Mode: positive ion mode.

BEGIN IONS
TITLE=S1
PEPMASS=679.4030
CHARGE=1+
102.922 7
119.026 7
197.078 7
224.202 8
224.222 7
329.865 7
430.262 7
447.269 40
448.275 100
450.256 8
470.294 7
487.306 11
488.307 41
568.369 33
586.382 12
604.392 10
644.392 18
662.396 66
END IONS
The ion is C35H60NaO11+. This scan alone may not settle the call. It comes off at 9.7 min.

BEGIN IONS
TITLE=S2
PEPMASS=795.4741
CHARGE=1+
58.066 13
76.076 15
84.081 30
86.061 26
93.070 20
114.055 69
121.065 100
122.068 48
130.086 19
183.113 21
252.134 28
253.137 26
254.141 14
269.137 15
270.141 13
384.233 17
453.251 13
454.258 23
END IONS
Fragments with one fitting formula: 130.086 C6H12NO2+, 121.065 C8H9O+, 114.055 C5H8NO2+, 93.070 C7H9+, 86.061 C4H8NO+, 84.081 C5H10N+, 76.076 C3H10NO+. Commonly read as 84.081 (lysine or pipecolate immonium), though other structures fit. It comes off at 9.6 min.

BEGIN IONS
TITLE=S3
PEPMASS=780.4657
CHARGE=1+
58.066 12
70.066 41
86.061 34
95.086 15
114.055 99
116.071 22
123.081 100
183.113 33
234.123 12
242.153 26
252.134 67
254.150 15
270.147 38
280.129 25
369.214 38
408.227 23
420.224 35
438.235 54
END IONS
Fragments with one fitting formula: 123.081 C8H11O+, 116.071 C5H10NO2+, 114.055 C5H8NO2+, 95.086 C7H11+, 86.061 C4H8NO+. It comes off at 9.5 min.

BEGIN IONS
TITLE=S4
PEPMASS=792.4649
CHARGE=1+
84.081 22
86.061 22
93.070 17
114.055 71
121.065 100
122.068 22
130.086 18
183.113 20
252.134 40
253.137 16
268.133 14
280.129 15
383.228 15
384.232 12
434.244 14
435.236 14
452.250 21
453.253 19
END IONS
Fragments with one fitting formula: 130.086 C6H12NO2+, 121.065 C8H9O+, 114.055 C5H8NO2+, 93.070 C7H9+, 86.061 C4H8NO+, 84.081 C5H10N+. Commonly read as 84.081 (lysine or pipecolate immonium), though other structures fit. It comes off at 9.6 min.

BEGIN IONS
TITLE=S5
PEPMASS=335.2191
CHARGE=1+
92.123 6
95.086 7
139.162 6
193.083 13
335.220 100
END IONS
Ion formula probably C18H32NaO4+. Confidence 0.87. It comes off at 9.5 min.
Peak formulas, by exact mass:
  95.086 C7H11+
  193.083 C9H14NaO3+
  335.220 C18H32NaO4+ (precursor)

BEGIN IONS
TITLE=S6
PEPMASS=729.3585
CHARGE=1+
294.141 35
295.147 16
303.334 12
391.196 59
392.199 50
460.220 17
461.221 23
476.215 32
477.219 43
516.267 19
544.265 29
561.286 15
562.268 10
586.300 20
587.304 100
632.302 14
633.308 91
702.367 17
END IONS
Likely formula C37H50N6O8 ([M+Na]+, ion C37H50N6NaO8+). Class: Peptidomimetics. Confidence 0.77. It comes off at 9.5 min.
Structure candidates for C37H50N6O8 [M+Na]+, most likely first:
  CCCC=CC=CC(=O)NC(Cc1ccccc1)C(=O)NC1COC(=O)C2CCCN2C(=O)C(C)NC(=O)C(C)N(C)C(=O)C2CCCN2C1=O (in silico), p=0.14
  something else, p=0.86
Peak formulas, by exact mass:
  294.141 C9H20N5O6+
  391.196 C17H28N4NaO5+
  461.221 C29H30N2NaO2+
  586.300 C31H41N5NaO5+
  587.304 C28H44N4NaO8+

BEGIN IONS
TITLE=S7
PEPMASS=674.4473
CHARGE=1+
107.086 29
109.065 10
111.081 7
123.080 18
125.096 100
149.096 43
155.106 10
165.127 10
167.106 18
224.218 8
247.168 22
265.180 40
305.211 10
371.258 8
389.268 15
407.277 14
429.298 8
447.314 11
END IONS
[M+NH4]+ of C35H60O11; a weak lead is Monensin B, COC(C(C)C(=O)O)C(C)C1OC2(CCC(C)(C3CCC(C)(C4OC(C5OC(O)(CO)C(C)CC5C)CC4C)O3)O2)CC(O)C1C or something close to it. Confidence 0.52. It comes off at 9.7 min.
Structure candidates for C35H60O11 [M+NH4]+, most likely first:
  Monensin B, COC(C(C)C(=O)O)C(C)C1OC2(CCC(C)(C3CCC(C)(C4OC(C5OC(O)(CO)C(C)CC5C)CC4C)O3)O2)CC(O)C1C, p=0.24
  CCC1(C2OC(C3OC(O)(CO)C(C)CC3C)CC2C)CCC(C2(C)CCC3(CC(O)C(C)C(C(C)C(O)C(C)C(=O)O)O3)O2)O1, p=0.05
  something else, p=0.71
Peak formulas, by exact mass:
  107.086 C8H11+
  109.065 C7H9O+
  111.081 C7H11O+
  123.080 C8H11O+
  125.096 C8H13O+
  149.096 C10H13O+
  155.106 C9H15O2+
  165.127 C11H17O+
  167.106 C10H15O2+
  265.180 C16H25O3+
  305.211 C19H29O3+

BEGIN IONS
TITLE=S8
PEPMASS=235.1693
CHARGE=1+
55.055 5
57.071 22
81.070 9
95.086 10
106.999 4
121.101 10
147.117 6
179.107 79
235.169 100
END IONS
[M+H]+ of C15H22O2; a weak lead is 3,5-Ditert-butyl-4-hydroxybenzaldehyde, CC(C)(C)c1cc(C=O)cc(C(C)(C)C)c1O or something close to it. Confidence 0.56. It comes off at 9.5 min.
Structure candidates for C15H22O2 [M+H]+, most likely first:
  3,5-Ditert-butyl-4-hydroxybenzaldehyde, CC(C)(C)c1cc(C=O)cc(C(C)(C)C)c1O, p=0.42
  3,5-Di-tert-butylsalicylaldehyde, CC(C)(C)c1cc(C=O)c(O)c(C(C)(C)C)c1, p=0.06
  something else, p=0.52
Peak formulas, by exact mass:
  55.055 C4H7+
  57.071 C4H9+
  81.070 C6H9+
  95.086 C7H11+
  121.101 C9H13+
  147.117 C11H15+ loss of C4H8O2
  179.107 C11H15O2+ loss of C4H8
  235.169 C15H23O2+ (precursor)

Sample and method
Acquired on: Q Exactive HF
Study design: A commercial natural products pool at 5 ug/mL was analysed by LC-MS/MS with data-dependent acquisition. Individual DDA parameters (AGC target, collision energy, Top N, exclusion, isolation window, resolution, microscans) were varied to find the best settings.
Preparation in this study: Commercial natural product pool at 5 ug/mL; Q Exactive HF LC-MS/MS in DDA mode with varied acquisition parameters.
Dose: 5 ug/mL
Material: commercial natural products pool
Method: DDA, isotope exclusion off
Study: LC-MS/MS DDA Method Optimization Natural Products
